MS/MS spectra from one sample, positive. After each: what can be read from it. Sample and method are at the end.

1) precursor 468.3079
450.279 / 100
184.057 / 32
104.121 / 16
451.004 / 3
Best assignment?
Tentative composition C22H47NO7P+. Some main peaks are unassigned, so the spectrum may be mixed. Eluted at 6.1 min.

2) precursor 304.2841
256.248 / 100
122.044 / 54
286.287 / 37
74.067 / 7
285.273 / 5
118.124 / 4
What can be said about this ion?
Tentative composition C17H38NO3+. A better scan would help confirm this. Some main peaks are unassigned, so the spectrum may be mixed. Eluted at 6.2 min.

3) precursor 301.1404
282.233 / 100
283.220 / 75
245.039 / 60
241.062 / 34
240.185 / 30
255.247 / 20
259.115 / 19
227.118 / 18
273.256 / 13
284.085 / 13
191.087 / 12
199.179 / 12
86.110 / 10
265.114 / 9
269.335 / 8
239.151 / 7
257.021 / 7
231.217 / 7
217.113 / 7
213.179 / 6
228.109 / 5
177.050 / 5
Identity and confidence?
The ion is C16H22NaO4+. This ion alone may not settle the call. Eluted at 6.3 min.

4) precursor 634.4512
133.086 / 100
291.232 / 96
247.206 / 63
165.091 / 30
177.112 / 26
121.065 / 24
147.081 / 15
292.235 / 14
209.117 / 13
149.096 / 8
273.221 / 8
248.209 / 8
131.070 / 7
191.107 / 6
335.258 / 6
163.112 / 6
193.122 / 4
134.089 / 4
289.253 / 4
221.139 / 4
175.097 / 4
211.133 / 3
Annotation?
[M+NH4]+ of C33H60O10; best candidate, uncertain: Nonoxynol-9, CCCCCCCCCc1ccc(OCCOCCOCCOCCOCCOCCOCCOCCOCCO)cc1. Likely class: Phenol ethers. Eluted at 6.3 min.
Possible structures for C33H60O10 [M+NH4]+ (probability): 0.53 Nonoxynol-9, CCCCCCCCCc1ccc(OCCOCCOCCOCCOCCOCCOCCOCCOCCO)cc1; 0.07 CCC(C)CCC(CC)c1ccc(OCCOCCOCCOCCOCCOCCOCCOCCOCCO)cc1; 0.06 CCC(C)CC(C)(CC)c1ccc(OCCOCCOCCOCCOCCOCCOCCOCCOCCO)cc1; 0.05 CCCCCCC(C)(C)c1ccc(OCCOCCOCCOCCOCCOCCOCCOCCOCCO)cc1; 0.29 other
Peaks: 335.258 = C21H35O3+; 291.232 = C19H31O2+; 289.253 = C20H33O+; 273.221 = C19H29O+; 247.206 = C17H27O+; 221.139 = C10H21O5+; 209.117 = C12H17O3+; 193.122 = C12H17O2+; 191.107 = C12H15O2+; 177.112 = C8H17O4+; 165.091 = C10H13O2+; 163.112 = C11H15O+; 149.096 = C10H13O+; 147.081 = C10H11O+; 133.086 = C6H13O3+; 131.070 = C6H11O3+; 121.065 = C8H9O+

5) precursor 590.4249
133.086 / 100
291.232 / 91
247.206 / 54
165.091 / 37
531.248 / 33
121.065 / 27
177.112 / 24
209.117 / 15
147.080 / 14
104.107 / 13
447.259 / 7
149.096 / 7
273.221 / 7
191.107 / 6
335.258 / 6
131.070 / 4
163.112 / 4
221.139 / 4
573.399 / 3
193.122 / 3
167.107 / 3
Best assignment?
Tentatively CCCCCCCCCc1ccc(OCCOCCOCCOCCOCCOCCOCCOCCO)cc1 or a related isomer (C31H56O9, [M+NH4]+). Eluted at 6.6 min.
Possible structures for C31H56O9 [M+NH4]+ (probability): 0.40 CCCCCCCCCc1ccc(OCCOCCOCCOCCOCCOCCOCCOCCO)cc1; 0.08 CCCCCCC(C)(C)c1ccc(OCCOCCOCCOCCOCCOCCOCCOCCO)cc1; 0.04 CCCCC(CCCC)c1ccc(OCCOCCOCCOCCOCCOCCOCCOCCO)cc1; 0.04 CCC(C)CCC(CC)c1ccc(OCCOCCOCCOCCOCCOCCOCCOCCO)cc1; 0.44 other
Peaks: 447.259 = C22H39O9+ (loss of C9H21N); 291.232 = C19H31O2+; 273.221 = C19H29O+; 247.206 = C17H27O+; 209.117 = C12H17O3+; 191.107 = C12H15O2+; 165.091 = C10H13O2+; 163.112 = C11H15O+; 149.096 = C10H13O+; 147.080 = C10H11O+; 131.070 = C6H11O3+; 121.065 = C8H9O+

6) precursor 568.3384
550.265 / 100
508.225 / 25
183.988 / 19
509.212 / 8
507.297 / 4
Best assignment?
Tentative composition C30H51NO7P+. Some main peaks are unassigned, so the spectrum may be mixed. Eluted at 6.6 min.

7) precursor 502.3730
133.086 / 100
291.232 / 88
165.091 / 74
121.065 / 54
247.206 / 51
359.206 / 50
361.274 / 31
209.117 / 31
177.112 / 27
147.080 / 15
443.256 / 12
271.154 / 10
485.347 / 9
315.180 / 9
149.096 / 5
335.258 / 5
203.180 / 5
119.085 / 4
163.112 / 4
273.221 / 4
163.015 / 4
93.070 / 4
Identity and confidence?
Tentatively CCCCCCCCCc1ccc(OCCOCCOCCOCCOCCOCCO)cc1 or a related isomer (C27H48O7, [M+NH4]+). Eluted at 6.6 min.
Possible structures for C27H48O7 [M+NH4]+ (probability): 0.37 CCCCCCCCCc1ccc(OCCOCCOCCOCCOCCOCCO)cc1; 0.29 CCCCCCC(C)(C)c1ccc(OCCOCCOCCOCCOCCOCCO)cc1; 0.04 CCC(C)CCC(CC)c1ccc(OCCOCCOCCOCCOCCOCCO)cc1; 0.30 other
Peaks: 485.347 = C27H49O7+ (loss of NH3); 359.206 = C18H31O7+ (loss of C9H21N); 315.180 = C16H27O6+ (loss of C11H25NO); 271.154 = C14H23O5+; 247.206 = C17H27O+; 209.117 = C12H17O3+; 203.180 = C15H23+; 165.091 = C10H13O2+; 163.112 = C11H15O+; 149.096 = C10H13O+; 147.080 = C10H11O+; 121.065 = C8H9O+; 119.085 = C9H11+

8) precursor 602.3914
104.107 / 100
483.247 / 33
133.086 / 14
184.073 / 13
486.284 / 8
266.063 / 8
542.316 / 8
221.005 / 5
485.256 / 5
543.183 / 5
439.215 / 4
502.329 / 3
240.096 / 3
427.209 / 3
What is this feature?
Small ions: 133.086 C6H13O3+, 104.107 C5H14NO+. Commonly read as 104.107 (choline), though other structures fit. Formula: undetermined. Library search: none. Eluted at 6.7 min.

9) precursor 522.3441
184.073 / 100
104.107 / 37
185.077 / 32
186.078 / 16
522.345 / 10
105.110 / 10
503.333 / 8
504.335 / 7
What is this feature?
Tentatively the lipid LPC 18:2 (C26H50NO7P, [M+H]+). What was isolated is the M+2 isotope of that ion. Eluted at 6.7 min.

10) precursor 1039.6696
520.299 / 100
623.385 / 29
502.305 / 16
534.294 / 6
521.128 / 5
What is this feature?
Tentative composition C52H101N2O14P2+. A better scan would help confirm this. Some main peaks are unassigned, so the spectrum may be mixed. Eluted at 6.8 min.

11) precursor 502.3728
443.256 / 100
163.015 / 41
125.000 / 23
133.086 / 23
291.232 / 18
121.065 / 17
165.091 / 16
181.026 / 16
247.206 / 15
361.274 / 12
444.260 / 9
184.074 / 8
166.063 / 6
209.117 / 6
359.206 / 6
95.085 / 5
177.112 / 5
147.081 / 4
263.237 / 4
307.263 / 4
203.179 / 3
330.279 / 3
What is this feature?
Tentative composition C27H52NO7+. Eluted at 6.8 min.

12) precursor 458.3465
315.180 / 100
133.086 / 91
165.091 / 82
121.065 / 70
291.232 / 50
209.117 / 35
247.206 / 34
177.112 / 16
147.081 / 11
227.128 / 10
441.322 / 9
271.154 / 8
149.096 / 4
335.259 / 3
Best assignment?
Tentatively CCCCCCCCCc1ccc(OCCOCCOCCOCCOCCO)cc1 or a related isomer (C25H44O6, [M+NH4]+). Eluted at 6.9 min.
Possible structures for C25H44O6 [M+NH4]+ (probability): 0.28 CCCCCCC(C)(C)c1ccc(OCCOCCOCCOCCOCCO)cc1; 0.14 CCCCCCCCCc1ccc(OCCOCCOCCOCCOCCO)cc1; 0.58 other
Peaks: 441.322 = C25H45O6+ (loss of NH3); 315.180 = C16H27O6+ (loss of C9H21N); 271.154 = C14H23O5+ (loss of C11H25NO); 247.206 = C17H27O+; 227.128 = C12H19O4+; 209.117 = C12H17O3+; 165.091 = C10H13O2+; 149.096 = C10H13O+; 147.081 = C10H11O+; 121.065 = C8H9O+

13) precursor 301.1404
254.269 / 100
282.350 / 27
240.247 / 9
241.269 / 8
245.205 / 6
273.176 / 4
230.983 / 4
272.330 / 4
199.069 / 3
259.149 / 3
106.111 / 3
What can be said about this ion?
Tentative composition C16H22NaO4+. A better scan would help confirm this. Eluted at 7.1 min.

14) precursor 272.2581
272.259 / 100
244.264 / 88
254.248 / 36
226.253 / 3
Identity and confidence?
Likely formula C16H33NO2 ([M+H]+, ion C16H34NO2+). Eluted at 7.2 min.
Peaks: 272.259 = C16H34NO2+ precursor; 254.248 = C16H32NO+ (loss of H2O); 244.264 = C15H34NO+ (loss of CO)

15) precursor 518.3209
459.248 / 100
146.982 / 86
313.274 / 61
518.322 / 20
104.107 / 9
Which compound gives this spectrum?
Tentatively the lipid LPC 16:0 (C24H50NO7P, [M+Na]+). Eluted at 7.2 min.
Peaks: 518.322 = C24H50NNaO7P+ precursor; 459.248 = C21H41NaO7P+ (loss of C3H9N); 313.274 = C19H37O3+; 146.982 = C2H5NaO4P+; 104.107 = C5H14NO+

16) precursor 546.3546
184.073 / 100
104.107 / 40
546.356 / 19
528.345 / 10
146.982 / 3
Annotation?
Likely the lipid LPC 20:3 (C28H52NO7P, [M+H]+). Eluted at 7.3 min.
Peaks: 546.356 = C28H53NO7P+ precursor; 528.345 = C28H51NO6P+ (loss of H2O); 184.073 = C5H15NO4P+; 104.107 = C5H14NO+

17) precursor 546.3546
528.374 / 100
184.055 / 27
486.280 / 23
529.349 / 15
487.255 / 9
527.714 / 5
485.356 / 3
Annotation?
The ion is C28H53NO7P+. A better scan would help confirm this. Some main peaks are unassigned, so the spectrum may be mixed. Eluted at 7.3 min.

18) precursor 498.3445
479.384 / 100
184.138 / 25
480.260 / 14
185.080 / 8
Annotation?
Tentative composition C24H51NO7P+. What was isolated is the M+2 isotope of that ion. Eluted at 7.4 min.

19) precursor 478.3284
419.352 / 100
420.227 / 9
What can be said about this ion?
The ion is C24H49NO6P+. A better scan would help confirm this. Eluted at 7.4 min.

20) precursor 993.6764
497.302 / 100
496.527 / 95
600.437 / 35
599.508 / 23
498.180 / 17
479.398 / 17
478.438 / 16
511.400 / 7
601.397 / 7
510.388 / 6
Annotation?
The ion is C48H101N2O14P2+. What was isolated is the M+2 isotope of that ion. Eluted at 7.5 min.

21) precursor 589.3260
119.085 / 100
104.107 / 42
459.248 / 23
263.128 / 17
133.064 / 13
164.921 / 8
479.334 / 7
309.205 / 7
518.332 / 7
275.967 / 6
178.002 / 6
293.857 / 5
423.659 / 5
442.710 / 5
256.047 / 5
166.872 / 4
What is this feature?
Small ions: 119.085 C9H11+, 104.107 C5H14NO+. Commonly read as 104.107 (choline), though other structures fit. Formula: undetermined. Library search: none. Eluted at 7.5 min.

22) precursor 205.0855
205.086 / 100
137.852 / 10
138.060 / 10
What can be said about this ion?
Tentative composition C12H13O3+. A better scan would help confirm this. Eluted at 7.6 min.

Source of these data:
Organism or sample type: Homo sapiens
This injection: material: plasma; method: LC-MS positive mode, Orbitrap Velos, CSH column; extract: modified Folch chloroform/methanol
Title: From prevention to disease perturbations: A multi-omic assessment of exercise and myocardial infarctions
